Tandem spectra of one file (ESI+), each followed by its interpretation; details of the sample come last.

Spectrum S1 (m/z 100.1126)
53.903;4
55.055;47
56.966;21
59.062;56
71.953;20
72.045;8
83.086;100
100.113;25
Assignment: Small ions: 83.086 C6H11+, 55.055 C4H7+. Elutes at 30.2 min.

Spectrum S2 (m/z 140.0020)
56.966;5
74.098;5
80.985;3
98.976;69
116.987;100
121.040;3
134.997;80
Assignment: Reads as inorganic or metal-containing ion. Elutes at 30.3 min.

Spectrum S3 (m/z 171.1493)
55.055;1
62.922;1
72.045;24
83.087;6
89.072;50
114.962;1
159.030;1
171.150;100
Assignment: Small ions: 89.072 C3H9N2O+, 83.087 C6H11+, 72.045 C3H6NO+. Elutes at 30.4 min.

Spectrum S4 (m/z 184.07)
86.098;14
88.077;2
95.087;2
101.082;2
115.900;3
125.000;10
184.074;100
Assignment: Small ions: 88.077 C4H10NO+. Elutes at 30.5 min.

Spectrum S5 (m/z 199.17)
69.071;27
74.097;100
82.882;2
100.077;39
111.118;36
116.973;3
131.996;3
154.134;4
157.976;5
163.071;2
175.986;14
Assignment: Small ions: 111.118 C8H15+, 69.071 C5H9+. Elutes at 30.5 min.

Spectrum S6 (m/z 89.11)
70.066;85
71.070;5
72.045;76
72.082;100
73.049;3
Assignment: Small ions: 72.082 C4H10N+. Elutes at 30.5 min.

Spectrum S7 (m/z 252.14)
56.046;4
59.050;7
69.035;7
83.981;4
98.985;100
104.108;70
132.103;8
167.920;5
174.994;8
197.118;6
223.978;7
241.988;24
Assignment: Small ions: 132.103 C6H14NO2+, 104.108 C5H14NO+, 59.050 C3H7O+. Possible markers: 104.108 (choline). Elutes at 30.6 min.

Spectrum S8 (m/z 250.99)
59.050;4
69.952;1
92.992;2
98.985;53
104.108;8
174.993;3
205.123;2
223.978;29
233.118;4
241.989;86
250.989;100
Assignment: Reads as inorganic or metal-containing ion. Elutes at 30.6 min.

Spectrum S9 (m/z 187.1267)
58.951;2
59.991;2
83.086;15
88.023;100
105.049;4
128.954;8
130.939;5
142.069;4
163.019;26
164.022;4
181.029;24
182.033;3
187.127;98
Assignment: Small ions: 83.086 C6H11+. Elutes at 30.6 min.

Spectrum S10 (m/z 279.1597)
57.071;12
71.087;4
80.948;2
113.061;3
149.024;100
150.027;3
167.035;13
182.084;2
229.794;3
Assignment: Small ions: 57.071 C4H9+. Elutes at 30.6 min.

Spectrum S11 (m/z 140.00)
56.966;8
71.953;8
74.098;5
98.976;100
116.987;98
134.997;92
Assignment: Reads as inorganic or metal-containing ion. Elutes at 30.6 min.

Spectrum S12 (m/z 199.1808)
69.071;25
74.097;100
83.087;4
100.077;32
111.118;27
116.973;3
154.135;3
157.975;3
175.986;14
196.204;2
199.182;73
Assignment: Small ions: 111.118 C8H15+, 100.077 C5H10NO+, 74.097 C4H12N+, 69.071 C5H9+. Elutes at 30.7 min.

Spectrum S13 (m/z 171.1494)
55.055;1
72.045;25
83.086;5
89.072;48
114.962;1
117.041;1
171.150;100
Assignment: Small ions: 89.072 C3H9N2O+, 83.086 C6H11+, 72.045 C3H6NO+. Elutes at 30.7 min.

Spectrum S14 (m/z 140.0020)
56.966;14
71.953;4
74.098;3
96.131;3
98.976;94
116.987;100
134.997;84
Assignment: Reads as inorganic or metal-containing ion. Elutes at 30.8 min.

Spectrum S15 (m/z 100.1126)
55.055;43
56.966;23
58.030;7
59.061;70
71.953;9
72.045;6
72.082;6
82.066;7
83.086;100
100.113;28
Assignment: Small ions: 83.086 C6H11+, 72.082 C4H10N+, 55.055 C4H7+. Elutes at 30.8 min.

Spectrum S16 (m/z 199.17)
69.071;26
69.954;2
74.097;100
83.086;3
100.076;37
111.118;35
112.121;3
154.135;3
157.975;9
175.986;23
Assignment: Small ions: 111.118 C8H15+, 69.071 C5H9+. Elutes at 30.9 min.

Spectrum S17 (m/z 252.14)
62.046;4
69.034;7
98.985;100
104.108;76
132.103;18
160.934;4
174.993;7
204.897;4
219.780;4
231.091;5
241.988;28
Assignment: Small ions: 132.103 C6H14NO2+, 104.108 C5H14NO+, 69.034 C4H5O+. Possible markers: 104.108 (choline). Elutes at 30.9 min.

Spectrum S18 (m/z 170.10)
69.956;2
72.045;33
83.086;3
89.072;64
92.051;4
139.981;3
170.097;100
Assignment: Small ions: 83.086 C6H11+. Elutes at 31.0 min.

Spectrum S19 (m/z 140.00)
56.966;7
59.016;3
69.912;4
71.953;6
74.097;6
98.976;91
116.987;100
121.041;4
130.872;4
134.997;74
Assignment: Reads as inorganic or metal-containing ion. Elutes at 31.0 min.

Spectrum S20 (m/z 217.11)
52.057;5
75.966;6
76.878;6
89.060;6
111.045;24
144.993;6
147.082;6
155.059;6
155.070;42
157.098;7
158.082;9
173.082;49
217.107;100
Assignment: No annotation. Elutes at 31.1 min.

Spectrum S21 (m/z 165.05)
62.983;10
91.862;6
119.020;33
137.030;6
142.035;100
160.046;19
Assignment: Probably not a sample metabolite as such: magnesium adduct ion, MgC6H9N2O2+. This scan alone may not settle the call. Elutes at 31.1 min.

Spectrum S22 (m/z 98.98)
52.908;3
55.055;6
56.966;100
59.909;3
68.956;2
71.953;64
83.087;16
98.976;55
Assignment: Reads as inorganic or metal-containing ion. Elutes at 31.1 min.

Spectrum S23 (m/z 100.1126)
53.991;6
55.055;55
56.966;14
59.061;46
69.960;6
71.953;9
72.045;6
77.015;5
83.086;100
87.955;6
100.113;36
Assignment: Small ions: 83.086 C6H11+, 55.055 C4H7+. Elutes at 31.2 min.

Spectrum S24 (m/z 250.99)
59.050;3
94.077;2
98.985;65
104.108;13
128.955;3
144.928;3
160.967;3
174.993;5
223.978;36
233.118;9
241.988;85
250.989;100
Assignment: Reads as inorganic or metal-containing ion. Elutes at 31.3 min.

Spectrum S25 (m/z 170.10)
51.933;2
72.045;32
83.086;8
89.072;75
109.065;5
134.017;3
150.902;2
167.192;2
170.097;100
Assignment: Small ions: 83.086 C6H11+. Elutes at 31.3 min.

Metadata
Sample origin: Flavobacterium_sp
MS platform: Q Exactive
Preparation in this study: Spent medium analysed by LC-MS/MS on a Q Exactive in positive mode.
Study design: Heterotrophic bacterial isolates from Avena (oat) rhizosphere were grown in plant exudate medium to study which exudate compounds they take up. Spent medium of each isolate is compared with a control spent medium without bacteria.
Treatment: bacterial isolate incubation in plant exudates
Material: spent medium
Strain: URHB0058
Method: Q Exactive, positive mode, LC-MS/MS
Title: Avena isolates exudates uptake
Keywords: Avena, isolates, exudates, uptake
Accession: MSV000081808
